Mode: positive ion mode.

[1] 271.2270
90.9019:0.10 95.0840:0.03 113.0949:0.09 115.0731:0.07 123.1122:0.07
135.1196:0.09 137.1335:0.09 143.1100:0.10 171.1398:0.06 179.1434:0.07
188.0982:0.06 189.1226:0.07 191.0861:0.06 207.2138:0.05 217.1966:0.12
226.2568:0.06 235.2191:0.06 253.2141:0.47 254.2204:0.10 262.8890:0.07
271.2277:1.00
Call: Best ion formula, uncertain: C16H31O3+. This scan alone may not settle the call. It comes off at 5.9 min.

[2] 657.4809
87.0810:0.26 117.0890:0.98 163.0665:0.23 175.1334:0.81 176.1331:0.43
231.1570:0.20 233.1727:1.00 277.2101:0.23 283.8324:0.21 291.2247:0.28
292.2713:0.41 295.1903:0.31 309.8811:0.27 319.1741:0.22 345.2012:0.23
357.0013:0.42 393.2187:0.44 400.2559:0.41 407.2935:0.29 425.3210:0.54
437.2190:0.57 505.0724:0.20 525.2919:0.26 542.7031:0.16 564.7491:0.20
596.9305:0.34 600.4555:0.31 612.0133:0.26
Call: Best ion formula, uncertain: C33H69O12+. This scan alone may not settle the call. Much of the strong signal is not assigned to this ion. It comes off at 5.3 min.

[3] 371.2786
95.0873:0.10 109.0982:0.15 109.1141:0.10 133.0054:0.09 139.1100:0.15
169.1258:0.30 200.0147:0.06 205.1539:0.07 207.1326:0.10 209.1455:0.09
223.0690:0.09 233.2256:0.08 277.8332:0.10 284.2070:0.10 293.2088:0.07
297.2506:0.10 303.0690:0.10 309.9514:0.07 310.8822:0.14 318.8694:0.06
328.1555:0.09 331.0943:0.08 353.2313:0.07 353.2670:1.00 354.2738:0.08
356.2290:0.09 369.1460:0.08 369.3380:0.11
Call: Best ion formula, uncertain: C21H39O5+. It comes off at 6.0 min.

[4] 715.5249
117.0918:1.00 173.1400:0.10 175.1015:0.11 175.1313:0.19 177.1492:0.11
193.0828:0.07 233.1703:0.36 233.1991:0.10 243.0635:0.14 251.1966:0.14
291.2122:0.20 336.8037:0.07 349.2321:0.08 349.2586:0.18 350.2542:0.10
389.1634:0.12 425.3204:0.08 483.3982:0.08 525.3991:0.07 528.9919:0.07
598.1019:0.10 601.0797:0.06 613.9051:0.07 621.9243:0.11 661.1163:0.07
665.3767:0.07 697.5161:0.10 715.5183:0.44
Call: [M+H]+ of C36H74O13; best candidate, uncertain: PPG (12), CC(O)COC(C)COC(C)COC(C)COC(C)COC(C)COC(C)COC(C)COC(C)COC(C)COC(C)COC(C)CO. Class: Organooxygen compounds. This scan alone may not settle the call. It comes off at 5.5 min.
Peak assignments: 117.0918 = C6H13O2+; 177.1492 = C9H21O3+; 243.0635 = C14H11O4+; 291.2122 = C22H27+; 349.2586 = C18H37O6+; 389.1634 = C14H29O12+; 525.3991 = C27H57O9+; 715.5183 = precursor
Candidates for C36H74O13 [M+H]+, with the chance of each: 66% PPG (12), CC(O)COC(C)COC(C)COC(C)COC(C)COC(C)COC(C)COC(C)COC(C)COC(C)COC(C)COC(C)CO; 34% something else

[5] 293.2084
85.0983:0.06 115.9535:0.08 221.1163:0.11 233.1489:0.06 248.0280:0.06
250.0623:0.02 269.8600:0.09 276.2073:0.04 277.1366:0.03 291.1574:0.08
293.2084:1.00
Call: Best ion formula, uncertain: C16H30NaO3+. Another ion of the same compound would help confirm this. It comes off at 5.9 min.

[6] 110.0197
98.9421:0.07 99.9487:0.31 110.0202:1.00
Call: Probably not a sample metabolite as such: magnesium adduct ion, MgC2H7O2Na+. This scan alone may not settle the call. It comes off at 6.0 min.

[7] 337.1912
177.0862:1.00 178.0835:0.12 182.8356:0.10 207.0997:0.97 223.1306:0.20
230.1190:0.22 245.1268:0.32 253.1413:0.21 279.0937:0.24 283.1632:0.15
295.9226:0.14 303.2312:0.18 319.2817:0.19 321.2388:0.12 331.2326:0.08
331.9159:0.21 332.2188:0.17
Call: Best ion formula, uncertain: C21H25N2O2+. Much of the strong signal is not assigned to this ion. It comes off at 5.2 min.

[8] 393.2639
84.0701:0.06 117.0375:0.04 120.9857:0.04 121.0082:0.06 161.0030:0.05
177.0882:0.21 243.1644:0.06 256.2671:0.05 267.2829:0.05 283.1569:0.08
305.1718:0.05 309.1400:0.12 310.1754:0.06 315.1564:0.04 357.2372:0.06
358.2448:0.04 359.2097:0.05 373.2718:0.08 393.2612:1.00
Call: Best ion formula, uncertain: C21H38NaO5+. Another ion of the same compound would help confirm this. It comes off at 6.0 min.

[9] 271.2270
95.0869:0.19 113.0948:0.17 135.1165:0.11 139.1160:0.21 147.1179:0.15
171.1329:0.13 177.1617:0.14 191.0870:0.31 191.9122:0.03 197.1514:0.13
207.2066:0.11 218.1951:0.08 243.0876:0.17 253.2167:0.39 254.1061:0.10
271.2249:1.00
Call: Best ion formula, uncertain: C16H31O3+. This scan alone may not settle the call. It comes off at 5.8 min.

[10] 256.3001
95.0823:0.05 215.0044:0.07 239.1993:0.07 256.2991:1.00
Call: Best ion formula, uncertain: C17H38N+. It comes off at 5.5 min.

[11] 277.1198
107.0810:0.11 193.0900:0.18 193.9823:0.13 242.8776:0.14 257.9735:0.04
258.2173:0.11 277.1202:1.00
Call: Best ion formula, uncertain: C17H18NaO2+. Another ion of the same compound would help confirm this. It comes off at 5.7 min.

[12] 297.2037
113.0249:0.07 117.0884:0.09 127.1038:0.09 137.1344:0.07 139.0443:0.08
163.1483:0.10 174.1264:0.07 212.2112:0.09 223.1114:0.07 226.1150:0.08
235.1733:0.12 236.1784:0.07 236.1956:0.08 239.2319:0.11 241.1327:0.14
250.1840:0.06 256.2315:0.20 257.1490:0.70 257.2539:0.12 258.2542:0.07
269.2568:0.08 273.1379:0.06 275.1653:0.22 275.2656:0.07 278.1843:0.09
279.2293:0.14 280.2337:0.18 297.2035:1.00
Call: The ion is C15H30NaO4+. Another ion of the same compound would help confirm this. Much of the strong signal is not assigned to this ion. It comes off at 5.8 min.

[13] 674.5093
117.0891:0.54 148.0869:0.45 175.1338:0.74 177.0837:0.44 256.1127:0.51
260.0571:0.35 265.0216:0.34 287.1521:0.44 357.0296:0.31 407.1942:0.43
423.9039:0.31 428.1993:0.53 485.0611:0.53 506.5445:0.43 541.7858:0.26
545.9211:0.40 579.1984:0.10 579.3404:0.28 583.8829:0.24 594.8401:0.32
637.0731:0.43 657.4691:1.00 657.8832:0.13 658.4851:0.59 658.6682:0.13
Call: Best ion formula, uncertain: C33H72NO12+. Another ion of the same compound would help confirm this. It comes off at 5.3 min.

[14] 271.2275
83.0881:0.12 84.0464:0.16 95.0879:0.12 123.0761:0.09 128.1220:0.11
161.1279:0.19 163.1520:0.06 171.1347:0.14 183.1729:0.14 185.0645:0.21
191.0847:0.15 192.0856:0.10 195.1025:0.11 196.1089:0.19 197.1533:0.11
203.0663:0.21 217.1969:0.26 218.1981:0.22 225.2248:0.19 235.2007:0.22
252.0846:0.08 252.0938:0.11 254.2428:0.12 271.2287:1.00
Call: Best ion formula, uncertain: C16H31O3+. Much of the strong signal is not assigned to this ion. It comes off at 6.0 min.

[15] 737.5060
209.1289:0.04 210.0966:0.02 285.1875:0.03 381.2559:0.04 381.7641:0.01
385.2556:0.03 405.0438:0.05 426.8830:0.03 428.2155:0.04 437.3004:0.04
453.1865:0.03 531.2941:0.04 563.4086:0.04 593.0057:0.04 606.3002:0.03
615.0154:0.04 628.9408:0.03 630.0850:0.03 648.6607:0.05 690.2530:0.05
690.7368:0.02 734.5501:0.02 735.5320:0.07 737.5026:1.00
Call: Best ion formula, uncertain: C36H74NaO13+. Another ion of the same compound would help confirm this. It comes off at 5.6 min.

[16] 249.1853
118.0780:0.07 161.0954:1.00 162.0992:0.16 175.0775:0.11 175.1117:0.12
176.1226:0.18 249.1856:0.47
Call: C16H25O2+; most likely C16H24O2 as [M+H]+. No structure assigned. It comes off at 5.7 min.
Peak assignments: 161.0954 = C11H13O+ (C5H12O lost); 175.1117 = C12H15O+ (C4H10O lost); 249.1856 = precursor

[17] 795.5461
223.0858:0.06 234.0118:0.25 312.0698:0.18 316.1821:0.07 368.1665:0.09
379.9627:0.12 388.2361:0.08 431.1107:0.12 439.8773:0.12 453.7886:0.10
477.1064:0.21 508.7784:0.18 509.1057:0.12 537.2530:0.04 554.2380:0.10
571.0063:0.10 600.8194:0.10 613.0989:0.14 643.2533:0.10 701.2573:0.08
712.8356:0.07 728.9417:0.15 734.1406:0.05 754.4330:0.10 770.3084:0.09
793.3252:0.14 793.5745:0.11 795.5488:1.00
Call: Best ion formula, uncertain: C39H80NaO14+. Another ion of the same compound would help confirm this. It comes off at 5.8 min.

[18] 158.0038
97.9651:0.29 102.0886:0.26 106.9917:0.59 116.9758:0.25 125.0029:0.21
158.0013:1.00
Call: Probably not a sample metabolite as such: calcium adduct ion, CaC8H6O+. It comes off at 5.4 min.

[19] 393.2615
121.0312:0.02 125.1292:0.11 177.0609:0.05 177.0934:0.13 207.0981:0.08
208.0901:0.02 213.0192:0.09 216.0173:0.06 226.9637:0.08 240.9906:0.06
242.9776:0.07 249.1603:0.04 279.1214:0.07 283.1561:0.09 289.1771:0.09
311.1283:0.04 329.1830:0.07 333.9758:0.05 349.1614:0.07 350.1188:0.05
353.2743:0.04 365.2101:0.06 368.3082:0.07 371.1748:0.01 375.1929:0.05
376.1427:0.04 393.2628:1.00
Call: Best ion formula, uncertain: C21H38NaO5+. Another ion of the same compound would help confirm this. It comes off at 6.0 min.

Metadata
Organism: Homo sapiens
Acquired on: maXis
Clinical group: healthy, caries free
Method: C18 reverse phase, ESI positive, maXis
Material: saliva
Extract: methanol-water (4:1)
Dentition stage: Mixed
Data set: Children Saliva
Keywords: Saliva Childhood Caries Health
